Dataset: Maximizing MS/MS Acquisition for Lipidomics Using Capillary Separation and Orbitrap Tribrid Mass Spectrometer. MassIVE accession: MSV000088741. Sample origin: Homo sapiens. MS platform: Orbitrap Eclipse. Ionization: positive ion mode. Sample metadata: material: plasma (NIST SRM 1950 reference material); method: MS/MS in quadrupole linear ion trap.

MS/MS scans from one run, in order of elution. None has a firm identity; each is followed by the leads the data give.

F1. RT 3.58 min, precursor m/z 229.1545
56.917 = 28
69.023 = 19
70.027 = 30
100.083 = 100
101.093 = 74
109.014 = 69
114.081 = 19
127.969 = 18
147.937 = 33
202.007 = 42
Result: Ion formula probably C11H21N2O3+. This scan alone may not settle the call. Much of the strong signal is not assigned to this ion.

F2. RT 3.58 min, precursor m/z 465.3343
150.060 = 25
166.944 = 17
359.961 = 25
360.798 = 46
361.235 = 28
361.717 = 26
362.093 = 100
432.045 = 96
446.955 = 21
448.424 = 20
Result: Ion formula probably C26H50KO4+. Another ion of the same compound would help confirm this. Much of the strong signal is not assigned to this ion.

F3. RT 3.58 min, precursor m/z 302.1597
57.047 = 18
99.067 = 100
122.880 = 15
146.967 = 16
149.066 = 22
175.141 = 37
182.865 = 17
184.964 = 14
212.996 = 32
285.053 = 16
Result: Composition C14H24NO6+; not identified further. This scan alone may not settle the call. Much of the strong signal is not assigned to this ion.

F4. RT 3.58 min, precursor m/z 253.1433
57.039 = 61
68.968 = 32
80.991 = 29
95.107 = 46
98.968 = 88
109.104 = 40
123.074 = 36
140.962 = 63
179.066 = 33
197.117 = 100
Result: Ion formula probably C14H21O4+. Much of the strong signal is not assigned to this ion.

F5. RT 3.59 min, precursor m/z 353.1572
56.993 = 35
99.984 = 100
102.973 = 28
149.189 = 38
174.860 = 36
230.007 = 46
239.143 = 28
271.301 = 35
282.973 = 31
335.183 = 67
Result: No confident match or formula.

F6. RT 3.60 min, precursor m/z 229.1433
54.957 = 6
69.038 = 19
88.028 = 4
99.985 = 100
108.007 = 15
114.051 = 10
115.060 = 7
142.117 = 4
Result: Ion formula probably C12H21O4+. Another ion of the same compound would help confirm this. Much of the strong signal is not assigned to this ion.

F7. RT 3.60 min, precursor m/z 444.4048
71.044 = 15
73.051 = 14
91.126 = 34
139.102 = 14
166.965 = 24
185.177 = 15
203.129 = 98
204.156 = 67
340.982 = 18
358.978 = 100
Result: Ion formula probably C26H54NO4+. Much of the strong signal is not assigned to this ion.

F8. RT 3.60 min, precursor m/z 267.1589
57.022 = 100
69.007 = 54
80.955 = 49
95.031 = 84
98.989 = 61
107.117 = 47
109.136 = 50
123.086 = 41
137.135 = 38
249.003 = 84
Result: Ion formula probably C15H23O4+. This scan alone may not settle the call. Much of the strong signal is not assigned to this ion.

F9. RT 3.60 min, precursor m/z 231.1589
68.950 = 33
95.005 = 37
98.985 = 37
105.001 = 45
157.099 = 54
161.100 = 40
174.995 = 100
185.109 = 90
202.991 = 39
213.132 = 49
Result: Unassigned.

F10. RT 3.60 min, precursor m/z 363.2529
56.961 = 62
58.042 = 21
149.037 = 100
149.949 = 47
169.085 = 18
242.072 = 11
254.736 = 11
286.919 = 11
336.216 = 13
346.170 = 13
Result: Ion formula probably C22H35O4+. Much of the strong signal is not assigned to this ion.

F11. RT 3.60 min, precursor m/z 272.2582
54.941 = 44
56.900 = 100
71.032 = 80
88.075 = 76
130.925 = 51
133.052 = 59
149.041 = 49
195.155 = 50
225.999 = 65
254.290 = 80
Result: Ion formula probably C16H34NO2+. Much of the strong signal is not assigned to this ion.

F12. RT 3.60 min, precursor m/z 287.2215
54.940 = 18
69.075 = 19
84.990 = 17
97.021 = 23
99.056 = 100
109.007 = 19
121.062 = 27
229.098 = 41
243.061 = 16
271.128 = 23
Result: Ion formula probably C16H31O4+. Much of the strong signal is not assigned to this ion.

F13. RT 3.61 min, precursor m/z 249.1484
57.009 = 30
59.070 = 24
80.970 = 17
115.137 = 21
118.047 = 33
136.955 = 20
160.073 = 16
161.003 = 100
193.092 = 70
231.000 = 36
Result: No confident match or formula.

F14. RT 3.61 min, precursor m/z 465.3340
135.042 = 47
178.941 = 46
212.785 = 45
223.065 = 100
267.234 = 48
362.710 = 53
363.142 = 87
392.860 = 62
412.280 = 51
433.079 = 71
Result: Ion formula probably C26H50KO4+. Another ion of the same compound would help confirm this. Much of the strong signal is not assigned to this ion.

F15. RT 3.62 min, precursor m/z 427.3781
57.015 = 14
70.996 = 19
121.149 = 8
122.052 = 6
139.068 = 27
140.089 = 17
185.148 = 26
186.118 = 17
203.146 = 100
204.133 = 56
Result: Composition C26H51O4+; not identified further. This scan alone may not settle the call. Much of the strong signal is not assigned to this ion.

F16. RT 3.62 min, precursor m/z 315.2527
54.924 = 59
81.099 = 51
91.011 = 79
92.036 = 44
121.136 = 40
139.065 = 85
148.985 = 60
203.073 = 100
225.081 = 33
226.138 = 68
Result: Ion formula probably C18H35O4+. This scan alone may not settle the call. Much of the strong signal is not assigned to this ion.

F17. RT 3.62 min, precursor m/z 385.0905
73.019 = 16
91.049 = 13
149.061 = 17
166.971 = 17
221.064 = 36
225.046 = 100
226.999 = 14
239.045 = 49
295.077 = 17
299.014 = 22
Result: Reads as siloxane background ion. This scan alone may not settle the call.

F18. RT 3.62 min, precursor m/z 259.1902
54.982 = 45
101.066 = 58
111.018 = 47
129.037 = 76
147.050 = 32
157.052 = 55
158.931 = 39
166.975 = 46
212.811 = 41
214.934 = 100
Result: No confident match or formula.

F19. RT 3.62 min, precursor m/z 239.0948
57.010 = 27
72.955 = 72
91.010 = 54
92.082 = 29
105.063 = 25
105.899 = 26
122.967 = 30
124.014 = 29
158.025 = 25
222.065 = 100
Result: Not annotated.

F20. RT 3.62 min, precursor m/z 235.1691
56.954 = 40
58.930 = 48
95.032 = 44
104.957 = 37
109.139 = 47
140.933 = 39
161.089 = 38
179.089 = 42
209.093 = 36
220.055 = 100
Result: Ion formula probably C15H23O2+. Much of the strong signal is not assigned to this ion.

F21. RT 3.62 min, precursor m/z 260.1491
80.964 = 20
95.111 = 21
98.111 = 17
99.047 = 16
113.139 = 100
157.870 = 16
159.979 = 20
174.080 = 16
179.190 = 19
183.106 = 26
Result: Ion formula probably C12H22NO5+. Much of the strong signal is not assigned to this ion.

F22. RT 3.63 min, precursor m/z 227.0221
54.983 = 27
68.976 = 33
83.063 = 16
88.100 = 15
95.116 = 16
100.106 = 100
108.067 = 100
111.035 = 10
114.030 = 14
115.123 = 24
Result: Unknown.

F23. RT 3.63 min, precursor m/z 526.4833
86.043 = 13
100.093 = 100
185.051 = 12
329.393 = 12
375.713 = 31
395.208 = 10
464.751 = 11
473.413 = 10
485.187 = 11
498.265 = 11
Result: Ion formula probably C32H64NO4+. This scan alone may not settle the call. Much of the strong signal is not assigned to this ion.

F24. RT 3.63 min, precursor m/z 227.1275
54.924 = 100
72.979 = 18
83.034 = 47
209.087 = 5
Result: Composition C12H19O4+; not identified further. This scan alone may not settle the call. Much of the strong signal is not assigned to this ion.

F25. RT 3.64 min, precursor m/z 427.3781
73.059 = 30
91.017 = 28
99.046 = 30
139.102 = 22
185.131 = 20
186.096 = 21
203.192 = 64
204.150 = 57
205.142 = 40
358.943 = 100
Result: Ion formula probably C26H51O4+. Much of the strong signal is not assigned to this ion.

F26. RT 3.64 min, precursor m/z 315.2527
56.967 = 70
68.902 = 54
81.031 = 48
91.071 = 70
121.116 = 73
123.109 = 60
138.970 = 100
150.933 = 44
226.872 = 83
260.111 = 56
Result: Ion formula probably C18H35O4+. This scan alone may not settle the call. Much of the strong signal is not assigned to this ion.

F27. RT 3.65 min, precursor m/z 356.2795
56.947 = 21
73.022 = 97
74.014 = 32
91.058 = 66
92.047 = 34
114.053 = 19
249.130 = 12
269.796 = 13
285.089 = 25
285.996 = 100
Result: Ion formula probably C20H38NO4+. This scan alone may not settle the call. Much of the strong signal is not assigned to this ion.

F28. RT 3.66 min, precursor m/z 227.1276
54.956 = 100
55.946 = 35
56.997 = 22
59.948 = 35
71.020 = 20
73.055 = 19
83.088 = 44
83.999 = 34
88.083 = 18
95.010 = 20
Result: Composition C12H19O4+; not identified further. This scan alone may not settle the call. Much of the strong signal is not assigned to this ion.

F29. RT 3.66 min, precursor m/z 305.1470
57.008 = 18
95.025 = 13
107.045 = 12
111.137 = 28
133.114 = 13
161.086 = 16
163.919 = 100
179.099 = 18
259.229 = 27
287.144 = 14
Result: Ion formula probably C14H22N2NaO4+. This scan alone may not settle the call. Much of the strong signal is not assigned to this ion.

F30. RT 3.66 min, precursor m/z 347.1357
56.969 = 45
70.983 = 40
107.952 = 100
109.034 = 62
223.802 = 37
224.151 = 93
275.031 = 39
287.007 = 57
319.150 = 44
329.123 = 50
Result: Neutral losses: H2O to 329.123.

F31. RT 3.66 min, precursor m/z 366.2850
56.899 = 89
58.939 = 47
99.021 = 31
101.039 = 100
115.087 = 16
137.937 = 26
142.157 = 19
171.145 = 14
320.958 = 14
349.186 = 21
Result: No confident match or formula.

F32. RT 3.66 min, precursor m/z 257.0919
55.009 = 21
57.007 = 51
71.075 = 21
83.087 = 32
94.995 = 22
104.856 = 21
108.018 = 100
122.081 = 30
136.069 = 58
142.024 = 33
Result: Unassigned.

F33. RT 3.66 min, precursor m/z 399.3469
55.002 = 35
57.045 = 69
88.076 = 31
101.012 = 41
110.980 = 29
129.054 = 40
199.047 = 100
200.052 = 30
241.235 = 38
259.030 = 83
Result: Not annotated.

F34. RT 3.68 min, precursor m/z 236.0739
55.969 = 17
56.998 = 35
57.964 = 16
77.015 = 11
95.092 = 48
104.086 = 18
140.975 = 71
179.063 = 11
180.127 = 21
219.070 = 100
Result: Ion formula probably C12H14NO2S+.
